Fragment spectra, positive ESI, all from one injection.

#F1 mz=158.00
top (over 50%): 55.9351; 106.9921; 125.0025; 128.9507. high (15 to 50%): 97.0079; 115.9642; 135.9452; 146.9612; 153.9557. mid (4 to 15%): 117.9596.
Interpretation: Reads as inorganic or metal-containing ion. Confidence 0.80. RT 3.5 min.

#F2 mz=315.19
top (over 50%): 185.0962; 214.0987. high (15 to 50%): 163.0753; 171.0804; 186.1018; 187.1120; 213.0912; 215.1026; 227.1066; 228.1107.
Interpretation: Probably not a sample metabolite as such: calcium adduct ion, CaC15H33NOS+. Confidence 0.53. RT 3.7 min.

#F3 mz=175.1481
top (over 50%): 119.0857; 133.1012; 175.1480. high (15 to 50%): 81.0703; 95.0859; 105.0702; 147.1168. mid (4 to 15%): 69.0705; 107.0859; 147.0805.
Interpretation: By mass alone: 119.0857 C9H11+, 107.0859 C8H11+, 105.0702 C8H9+, 95.0859 C7H11+, 81.0703 C6H9+, 69.0705 C5H9+. No formula scored well. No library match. RT 3.7 min.

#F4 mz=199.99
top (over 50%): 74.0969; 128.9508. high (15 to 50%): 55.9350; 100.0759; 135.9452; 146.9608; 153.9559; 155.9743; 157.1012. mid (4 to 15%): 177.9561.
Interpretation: Probably not a sample metabolite as such: iron adduct ion, FeC4H13O3Cl+. Confidence 0.94. RT 3.6 min.

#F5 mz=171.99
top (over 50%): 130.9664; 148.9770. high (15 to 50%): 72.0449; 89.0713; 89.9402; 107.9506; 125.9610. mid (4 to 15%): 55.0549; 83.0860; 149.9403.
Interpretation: Reads as inorganic or metal-containing ion. Confidence 0.80. RT 3.6 min.

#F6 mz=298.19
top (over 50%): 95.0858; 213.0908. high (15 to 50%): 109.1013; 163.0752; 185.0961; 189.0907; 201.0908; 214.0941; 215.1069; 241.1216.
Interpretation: The ion is C20H25O2+. The selected precursor is its M+1 isotope peak. Confidence 0.97. RT 3.5 min.

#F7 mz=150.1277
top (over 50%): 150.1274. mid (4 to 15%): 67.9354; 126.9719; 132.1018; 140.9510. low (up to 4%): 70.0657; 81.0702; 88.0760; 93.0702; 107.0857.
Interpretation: By mass alone: 107.0857 C8H11+, 93.0702 C7H9+, 81.0702 C6H9+, 70.0657 C4H8N+. Often a marker: 70.0657 (proline immonium); isomers are possible. No formula scored well. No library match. RT 3.6 min.

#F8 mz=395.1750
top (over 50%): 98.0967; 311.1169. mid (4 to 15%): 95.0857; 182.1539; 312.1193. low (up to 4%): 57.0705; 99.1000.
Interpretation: By mass alone: 98.0967 C6H12N+. No formula scored well. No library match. RT 3.5 min.

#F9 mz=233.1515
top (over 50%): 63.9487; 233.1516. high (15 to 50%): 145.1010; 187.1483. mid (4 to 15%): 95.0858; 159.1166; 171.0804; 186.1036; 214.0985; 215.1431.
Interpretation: By mass alone: 95.0858 C7H11+. No formula scored well. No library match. RT 3.7 min.

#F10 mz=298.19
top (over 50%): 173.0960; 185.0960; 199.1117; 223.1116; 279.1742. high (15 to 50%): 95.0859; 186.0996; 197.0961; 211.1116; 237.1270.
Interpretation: By mass alone: 95.0859 C7H11+. No formula scored well. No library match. RT 3.7 min.

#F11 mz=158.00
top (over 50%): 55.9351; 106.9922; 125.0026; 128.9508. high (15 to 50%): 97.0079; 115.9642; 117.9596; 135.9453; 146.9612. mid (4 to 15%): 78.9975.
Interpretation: Reads as inorganic or metal-containing ion. Confidence 0.80. RT 3.5 min.

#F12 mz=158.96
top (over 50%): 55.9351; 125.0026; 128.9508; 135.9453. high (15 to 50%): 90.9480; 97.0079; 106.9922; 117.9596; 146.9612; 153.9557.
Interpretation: Reads as inorganic or metal-containing ion. Confidence 0.80. RT 3.6 min.

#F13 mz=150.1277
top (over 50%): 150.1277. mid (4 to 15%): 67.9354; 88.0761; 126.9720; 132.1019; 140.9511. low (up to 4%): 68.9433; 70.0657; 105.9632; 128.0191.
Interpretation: By mass alone: 70.0657 C4H8N+. Often a marker: 70.0657 (proline immonium); isomers are possible. No formula scored well. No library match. RT 3.5 min.

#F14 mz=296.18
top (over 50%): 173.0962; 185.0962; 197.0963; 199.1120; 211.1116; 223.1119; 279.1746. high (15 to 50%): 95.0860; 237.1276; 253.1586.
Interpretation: By mass alone: 95.0860 C7H11+. No formula scored well. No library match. RT 3.7 min.

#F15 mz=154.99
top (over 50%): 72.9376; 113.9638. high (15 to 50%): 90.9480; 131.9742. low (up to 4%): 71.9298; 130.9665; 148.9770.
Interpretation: Reads as inorganic or metal-containing ion. Confidence 0.80. RT 3.5 min.

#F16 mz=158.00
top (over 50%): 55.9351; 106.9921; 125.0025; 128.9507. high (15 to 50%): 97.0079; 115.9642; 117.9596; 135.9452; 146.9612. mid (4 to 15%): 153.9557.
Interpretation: Reads as inorganic or metal-containing ion. Confidence 0.80. RT 3.6 min.

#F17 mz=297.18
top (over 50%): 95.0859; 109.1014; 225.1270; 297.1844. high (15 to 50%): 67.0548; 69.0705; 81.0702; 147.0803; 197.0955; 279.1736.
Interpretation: By mass alone: 109.1014 C8H13+, 95.0859 C7H11+, 81.0702 C6H9+, 69.0705 C5H9+, 67.0548 C5H7+. No formula scored well. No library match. RT 3.5 min.

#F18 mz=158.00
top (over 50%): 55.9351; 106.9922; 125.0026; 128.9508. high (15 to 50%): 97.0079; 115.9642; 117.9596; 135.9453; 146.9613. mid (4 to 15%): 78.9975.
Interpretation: Reads as inorganic or metal-containing ion. Confidence 0.80. RT 3.7 min.

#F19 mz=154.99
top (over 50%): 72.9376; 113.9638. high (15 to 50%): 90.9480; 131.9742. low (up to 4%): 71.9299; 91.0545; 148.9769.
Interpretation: Reads as inorganic or metal-containing ion. Confidence 0.80. RT 3.6 min.

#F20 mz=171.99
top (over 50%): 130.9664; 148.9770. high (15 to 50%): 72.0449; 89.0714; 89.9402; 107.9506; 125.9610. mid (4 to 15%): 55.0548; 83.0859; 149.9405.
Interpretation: Reads as inorganic or metal-containing ion. Confidence 0.80. RT 3.6 min.

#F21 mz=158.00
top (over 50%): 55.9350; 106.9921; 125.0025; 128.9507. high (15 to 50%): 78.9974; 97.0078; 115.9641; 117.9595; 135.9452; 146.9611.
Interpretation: Reads as inorganic or metal-containing ion. Confidence 0.80. RT 3.6 min.

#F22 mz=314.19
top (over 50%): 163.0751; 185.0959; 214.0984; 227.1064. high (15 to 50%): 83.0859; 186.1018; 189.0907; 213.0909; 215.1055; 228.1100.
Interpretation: Probably not a sample metabolite as such: calcium adduct ion, CaC17H31ONa+. Confidence 0.50. RT 3.7 min.

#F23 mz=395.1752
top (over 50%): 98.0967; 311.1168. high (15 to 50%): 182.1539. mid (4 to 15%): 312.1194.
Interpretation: By mass alone: 98.0967 C6H12N+. No formula scored well. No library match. RT 3.6 min.

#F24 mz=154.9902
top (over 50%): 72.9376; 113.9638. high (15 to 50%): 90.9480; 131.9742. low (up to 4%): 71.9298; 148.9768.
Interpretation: Reads as inorganic or metal-containing ion. Confidence 0.80. RT 3.6 min.

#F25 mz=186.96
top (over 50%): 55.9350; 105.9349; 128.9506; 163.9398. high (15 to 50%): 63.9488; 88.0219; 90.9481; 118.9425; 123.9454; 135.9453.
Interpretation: Reads as inorganic or metal-containing ion. Confidence 0.80. RT 3.5 min.

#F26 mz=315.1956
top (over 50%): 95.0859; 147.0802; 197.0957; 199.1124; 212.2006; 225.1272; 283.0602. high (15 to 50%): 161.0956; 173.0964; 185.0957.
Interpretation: By mass alone: 95.0859 C7H11+. No formula scored well. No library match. RT 3.5 min.

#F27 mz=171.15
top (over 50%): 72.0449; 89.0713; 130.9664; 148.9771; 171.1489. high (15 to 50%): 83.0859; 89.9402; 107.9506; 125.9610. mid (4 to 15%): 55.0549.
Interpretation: By mass alone: 89.0713 C3H9N2O+, 83.0859 C6H11+, 72.0449 C3H6NO+, 55.0549 C4H7+. No formula scored well. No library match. RT 3.5 min.

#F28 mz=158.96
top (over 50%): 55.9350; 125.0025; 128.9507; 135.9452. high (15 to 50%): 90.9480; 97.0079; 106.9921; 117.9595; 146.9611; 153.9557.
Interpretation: Reads as inorganic or metal-containing ion. Confidence 0.80. RT 3.5 min.

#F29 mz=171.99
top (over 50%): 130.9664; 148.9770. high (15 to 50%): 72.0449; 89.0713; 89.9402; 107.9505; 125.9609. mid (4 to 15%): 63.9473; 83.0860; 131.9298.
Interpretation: Reads as inorganic or metal-containing ion. Confidence 0.80. RT 3.5 min.

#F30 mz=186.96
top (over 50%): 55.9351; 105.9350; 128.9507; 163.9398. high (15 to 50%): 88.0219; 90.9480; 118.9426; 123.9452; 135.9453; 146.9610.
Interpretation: Reads as inorganic or metal-containing ion. Confidence 0.80. RT 3.6 min.

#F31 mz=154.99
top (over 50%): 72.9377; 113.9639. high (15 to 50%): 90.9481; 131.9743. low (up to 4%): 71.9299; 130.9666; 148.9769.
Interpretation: Reads as inorganic or metal-containing ion. Confidence 0.80. RT 3.7 min.

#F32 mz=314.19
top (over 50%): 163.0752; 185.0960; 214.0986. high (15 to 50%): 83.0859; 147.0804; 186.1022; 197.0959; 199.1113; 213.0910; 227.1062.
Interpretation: Probably not a sample metabolite as such: calcium adduct ion, CaC17H31ONa+. Confidence 0.50. RT 3.7 min.

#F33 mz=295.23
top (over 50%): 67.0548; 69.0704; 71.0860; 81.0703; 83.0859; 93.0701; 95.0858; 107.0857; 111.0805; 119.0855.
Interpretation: By mass alone: 95.0858 C7H11+, 93.0701 C7H9+, 83.0859 C6H11+, 81.0703 C6H9+, 71.0860 C5H11+, 69.0704 C5H9+, 67.0548 C5H7+. No formula scored well. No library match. RT 3.6 min.

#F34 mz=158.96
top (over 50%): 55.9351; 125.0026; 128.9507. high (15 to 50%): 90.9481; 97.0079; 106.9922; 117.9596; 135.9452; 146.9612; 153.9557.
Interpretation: Reads as inorganic or metal-containing ion. Confidence 0.80. RT 3.6 min.

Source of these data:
Sample origin: Euphorbiaceae
Mass spectrometer: Q-Exactive Plus
Preparation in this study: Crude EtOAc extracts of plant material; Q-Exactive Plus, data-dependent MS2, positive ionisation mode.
Extract: ethyl acetate
Method: Q-Exactive Plus, ddMS2, positive mode
Setting: New Caledonia
Material: plant crude extract
Data set: New Caledonian Euphorbiaceae part1
